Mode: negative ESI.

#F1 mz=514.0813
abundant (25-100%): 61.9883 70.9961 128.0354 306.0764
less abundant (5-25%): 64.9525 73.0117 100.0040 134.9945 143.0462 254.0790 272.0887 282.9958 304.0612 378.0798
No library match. No formula scored well. Fragments with one fitting formula: 143.0462 C5H7N2O3-, 128.0354 C5H6NO3-, 100.0040 C3H2NO3-. CE 27.5.

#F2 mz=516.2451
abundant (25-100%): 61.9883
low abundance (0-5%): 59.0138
Ion formula probably C24H38NO11-. Confidence 0.65. CE 27.5.

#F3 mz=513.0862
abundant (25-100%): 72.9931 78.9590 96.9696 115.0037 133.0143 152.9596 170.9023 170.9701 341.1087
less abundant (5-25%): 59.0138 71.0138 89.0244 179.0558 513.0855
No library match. Formula candidates: C28H18ClN2O6- (score 0.18, explains 87%). Fragments with one fitting formula: 115.0037 C4H3O4-, 89.0244 C3H5O3-, 72.9931 C2HO3-, 71.0138 C3H3O2-, 59.0138 C2H3O2-. Often a marker: 89.0244 (lactate); isomers are possible. CE 27.5.

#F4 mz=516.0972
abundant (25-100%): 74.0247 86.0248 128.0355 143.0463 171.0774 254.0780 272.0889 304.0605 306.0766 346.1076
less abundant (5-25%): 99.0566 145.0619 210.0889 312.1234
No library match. No formula scored well. Fragments with one fitting formula: 171.0774 C7H11N2O3-, 145.0619 C5H9N2O3-, 143.0463 C5H7N2O3-, 128.0355 C5H6NO3-, 99.0566 C4H7N2O-, 86.0248 C3H4NO2-, 74.0247 C2H4NO2-. Often a marker: 74.0247 (glycinate); isomers are possible. CE 27.5.

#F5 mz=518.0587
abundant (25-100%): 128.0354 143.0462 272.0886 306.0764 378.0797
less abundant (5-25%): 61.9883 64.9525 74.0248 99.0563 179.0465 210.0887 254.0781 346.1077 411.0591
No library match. Formula candidates: C15H22ClN3O13P- (score 0.15, explains 93%). Fragments with one fitting formula: 143.0462 C5H7N2O3-, 128.0354 C5H6NO3-, 99.0563 C4H7N2O-, 74.0248 C2H4NO2-. CE 27.5.

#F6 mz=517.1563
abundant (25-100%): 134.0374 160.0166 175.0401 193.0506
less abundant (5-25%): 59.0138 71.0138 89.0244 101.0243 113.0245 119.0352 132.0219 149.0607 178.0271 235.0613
Tentatively COc1cc(C=CC(=O)OCC2OC(CO)(OC3OC(CO)C(O)C(O)C3O)C(O)C2O)ccc1O or a related isomer (C22H30O14, [M-H]-). Likely class: Cinnamic acids and derivatives. Confidence 0.52. CE 27.5.
Chance of each structure for C22H30O14 [M-H]-: Arillatose B, COc1cc(C=CC(=O)OCC2OC(OC3(CO)OC(CO)C(O)C3O)C(O)C(O)C2O)ccc1O: 0.16 | COc1cc(C=CC(=O)OCC2OC(CO)(OC3OC(CO)C(O)C(O)C3O)C(O)C2O)ccc1O: 0.07 | not listed: 0.77
Annotated peaks: 59.0138 = C2H3O2- | 71.0138 = C3H3O2- | 89.0244 = C3H5O3- | 101.0243 = C4H5O3- | 113.0245 = C5H5O3- | 119.0352 = C4H7O4- | 134.0374 = C8H6O2-• | 149.0607 = C9H9O2- | 175.0401 = C10H7O3- | 193.0506 = C10H9O4- | 235.0613 = C12H11O5-

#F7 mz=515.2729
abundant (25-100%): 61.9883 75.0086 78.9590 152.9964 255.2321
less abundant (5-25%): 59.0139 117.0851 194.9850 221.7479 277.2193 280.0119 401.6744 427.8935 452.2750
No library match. No formula scored well. Fragments with one fitting formula: 75.0086 C2H3O3-, 59.0139 C2H3O2-. CE 27.5.

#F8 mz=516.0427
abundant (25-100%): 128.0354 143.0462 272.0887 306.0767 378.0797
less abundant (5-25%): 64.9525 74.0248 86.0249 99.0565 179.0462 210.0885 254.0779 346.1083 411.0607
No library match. No formula scored well. Fragments with one fitting formula: 143.0462 C5H7N2O3-, 128.0354 C5H6NO3-, 99.0565 C4H7N2O-, 86.0249 C3H4NO2-, 74.0248 C2H4NO2-. CE 27.5.

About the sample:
Organism listed for the study: Allium macrostemon
Mass spectrometer: Q Exactive
Title: Reference metabolome of Allium macrostemon, several tissues, redundant spectra removed
